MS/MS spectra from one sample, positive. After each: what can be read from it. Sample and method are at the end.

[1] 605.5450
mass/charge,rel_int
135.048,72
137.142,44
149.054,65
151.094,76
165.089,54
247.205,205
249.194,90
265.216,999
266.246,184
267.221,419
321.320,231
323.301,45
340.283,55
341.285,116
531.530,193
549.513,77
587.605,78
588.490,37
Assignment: Best ion formula, uncertain: C39H73O4+. It comes off at 53.5 min.

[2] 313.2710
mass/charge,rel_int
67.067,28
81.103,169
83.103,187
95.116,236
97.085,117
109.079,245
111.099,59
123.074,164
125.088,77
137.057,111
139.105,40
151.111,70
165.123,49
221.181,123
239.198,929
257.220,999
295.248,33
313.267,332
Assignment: Best ion formula, uncertain: C19H37O3+. Much of the strong signal is not assigned to this ion. It comes off at 53.6 min.

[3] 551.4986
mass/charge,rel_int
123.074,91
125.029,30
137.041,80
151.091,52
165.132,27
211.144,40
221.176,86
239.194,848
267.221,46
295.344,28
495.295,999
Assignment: Ion formula C35H67O4+; adduct and structure open. A better scan would help confirm this. It comes off at 53.6 min.

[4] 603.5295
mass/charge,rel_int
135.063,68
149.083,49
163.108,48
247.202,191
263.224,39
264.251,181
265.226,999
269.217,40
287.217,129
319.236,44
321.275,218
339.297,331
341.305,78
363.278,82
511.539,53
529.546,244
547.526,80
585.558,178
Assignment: Best ion formula, uncertain: C39H71O4+. Much of the strong signal is not assigned to this ion. It comes off at 53.6 min.

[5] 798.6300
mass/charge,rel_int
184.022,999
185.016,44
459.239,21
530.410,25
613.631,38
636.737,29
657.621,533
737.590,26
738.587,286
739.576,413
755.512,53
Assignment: Best ion formula, uncertain: C46H89NO7P+. A better scan would help confirm this. Much of the strong signal is not assigned to this ion. It comes off at 53.7 min.

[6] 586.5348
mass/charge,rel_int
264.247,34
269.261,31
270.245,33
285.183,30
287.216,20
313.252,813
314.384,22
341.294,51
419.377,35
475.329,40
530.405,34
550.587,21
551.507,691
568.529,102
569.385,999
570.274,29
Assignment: Best ion formula, uncertain: C35H72NO5+. A better scan would help confirm this. It comes off at 53.7 min.

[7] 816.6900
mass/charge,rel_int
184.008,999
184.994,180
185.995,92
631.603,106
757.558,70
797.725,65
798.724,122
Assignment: Best ion formula, uncertain: C51H92NO6+. The selected precursor is its M+2 isotope peak. It comes off at 53.7 min.

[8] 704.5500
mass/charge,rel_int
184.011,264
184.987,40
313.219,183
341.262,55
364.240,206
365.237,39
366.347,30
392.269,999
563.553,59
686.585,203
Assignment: Best ion formula, uncertain: C39H79NO7P+. A better scan would help confirm this. It comes off at 53.7 min.

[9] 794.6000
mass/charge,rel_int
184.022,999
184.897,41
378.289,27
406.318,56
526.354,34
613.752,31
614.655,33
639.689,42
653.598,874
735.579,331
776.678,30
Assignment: Best ion formula, uncertain: C46H85NO7P+. A better scan would help confirm this. It comes off at 53.8 min.

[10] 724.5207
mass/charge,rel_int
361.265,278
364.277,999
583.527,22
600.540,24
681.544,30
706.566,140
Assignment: Best ion formula, uncertain: C41H75NO7P+. It comes off at 53.9 min.

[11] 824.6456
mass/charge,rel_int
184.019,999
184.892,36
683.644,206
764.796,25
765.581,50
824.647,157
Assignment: Best ion formula, uncertain: C48H91NO7P+. A better scan would help confirm this. Much of the strong signal is not assigned to this ion. It comes off at 54.1 min.

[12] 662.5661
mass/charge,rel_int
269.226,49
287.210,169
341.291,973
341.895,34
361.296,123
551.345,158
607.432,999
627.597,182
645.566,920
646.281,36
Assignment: Ion formula C41H76NO5+; adduct and structure open. A better scan would help confirm this. It comes off at 54.1 min.

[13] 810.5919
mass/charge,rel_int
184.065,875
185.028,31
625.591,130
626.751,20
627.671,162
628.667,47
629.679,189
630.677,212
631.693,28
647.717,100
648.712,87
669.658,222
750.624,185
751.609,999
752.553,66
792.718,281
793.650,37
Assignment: Best ion formula, uncertain: C46H85NO8P+. A better scan would help confirm this. It comes off at 54.1 min.

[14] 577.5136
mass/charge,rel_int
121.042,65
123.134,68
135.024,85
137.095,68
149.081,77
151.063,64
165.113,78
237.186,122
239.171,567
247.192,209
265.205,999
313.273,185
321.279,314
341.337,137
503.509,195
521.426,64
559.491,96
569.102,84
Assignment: Best ion formula, uncertain: C37H69O4+. A better scan would help confirm this. It comes off at 54.3 min.

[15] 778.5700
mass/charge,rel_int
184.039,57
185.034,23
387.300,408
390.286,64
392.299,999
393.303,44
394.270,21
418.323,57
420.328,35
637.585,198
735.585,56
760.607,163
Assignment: Ion formula C45H81NO7P+; adduct and structure open. A better scan would help confirm this. It comes off at 54.3 min.

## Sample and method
Organism or sample type: Homo sapiens
MS platform: LTQ Orbitrap Velos
Preparation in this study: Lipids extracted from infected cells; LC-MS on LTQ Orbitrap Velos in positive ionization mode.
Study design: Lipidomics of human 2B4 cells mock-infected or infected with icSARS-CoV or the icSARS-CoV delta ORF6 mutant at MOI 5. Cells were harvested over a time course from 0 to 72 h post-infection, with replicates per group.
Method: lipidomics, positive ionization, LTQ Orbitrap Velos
Strain: 2B4
Treatment: icSARS-CoV delta ORF6 mutant infection
Time: 24 h post-infection
Dose: MOI 5
Material: cells
Project: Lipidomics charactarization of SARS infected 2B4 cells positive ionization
